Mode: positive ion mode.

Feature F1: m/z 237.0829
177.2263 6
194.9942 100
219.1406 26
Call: Probably not a sample metabolite as such: calcium adduct ion, CaC8H21O3S+. A better scan would help confirm this. (p = 0.91). RT = 31.4 min

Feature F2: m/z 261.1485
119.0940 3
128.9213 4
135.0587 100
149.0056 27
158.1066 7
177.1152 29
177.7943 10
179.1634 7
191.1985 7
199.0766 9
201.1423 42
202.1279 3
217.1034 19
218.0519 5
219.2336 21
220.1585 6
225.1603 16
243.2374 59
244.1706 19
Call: Tentative composition C16H21O3+. Another ion of the same compound would help confirm this. Some main peaks are unassigned, so the spectrum may be mixed. RT = 33.3 min

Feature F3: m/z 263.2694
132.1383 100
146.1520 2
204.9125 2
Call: Tentative composition C14H35N2O2+. A better scan would help confirm this. (p = 0.82). RT = 32.0 min.
Assigned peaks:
132.1383: C7H18NO+

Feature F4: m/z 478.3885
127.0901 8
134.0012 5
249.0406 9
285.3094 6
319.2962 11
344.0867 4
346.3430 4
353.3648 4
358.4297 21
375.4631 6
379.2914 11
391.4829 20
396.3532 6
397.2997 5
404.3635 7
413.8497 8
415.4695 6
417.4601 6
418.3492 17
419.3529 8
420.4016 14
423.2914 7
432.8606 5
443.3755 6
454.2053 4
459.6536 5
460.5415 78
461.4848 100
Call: Tentative composition C29H52NO4+. Some main peaks are unassigned, so the spectrum may be mixed. RT = 33.2 min

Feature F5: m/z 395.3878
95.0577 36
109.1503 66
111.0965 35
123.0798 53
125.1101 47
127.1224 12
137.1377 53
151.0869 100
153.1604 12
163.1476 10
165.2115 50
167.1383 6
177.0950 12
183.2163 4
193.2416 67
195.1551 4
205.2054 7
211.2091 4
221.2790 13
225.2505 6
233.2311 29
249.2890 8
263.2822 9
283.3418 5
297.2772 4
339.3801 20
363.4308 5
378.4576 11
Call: The ion is C26H51O2+. A better scan would help confirm this. Some main peaks are unassigned, so the spectrum may be mixed. RT = 31.4 min

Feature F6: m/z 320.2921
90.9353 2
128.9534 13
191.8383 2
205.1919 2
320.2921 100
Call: The ion is C19H39NNaO+. Another ion of the same compound would help confirm this. RT = 31.6 min

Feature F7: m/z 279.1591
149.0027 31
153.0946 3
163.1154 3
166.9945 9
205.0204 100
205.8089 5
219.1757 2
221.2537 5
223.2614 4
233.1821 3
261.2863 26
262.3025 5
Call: The ion is C16H23O4+. A better scan would help confirm this. Some main peaks are unassigned, so the spectrum may be mixed. RT = 32.7 min

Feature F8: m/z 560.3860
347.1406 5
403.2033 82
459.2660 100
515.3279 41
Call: Mass differences fit C2H7N to 515.3279. Candidate ion formulas, none certain: C33H55NO4P+ (score 0.32, explains 96%). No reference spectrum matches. RT = 32.5 min

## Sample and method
Organism: Homo sapiens
MS platform: LTQ Orbitrap Velos
Material: primary lung fibroblasts
Treatment: mock infection (no virus)
Method: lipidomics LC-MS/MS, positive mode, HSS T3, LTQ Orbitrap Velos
Time: 48 h
Dataset: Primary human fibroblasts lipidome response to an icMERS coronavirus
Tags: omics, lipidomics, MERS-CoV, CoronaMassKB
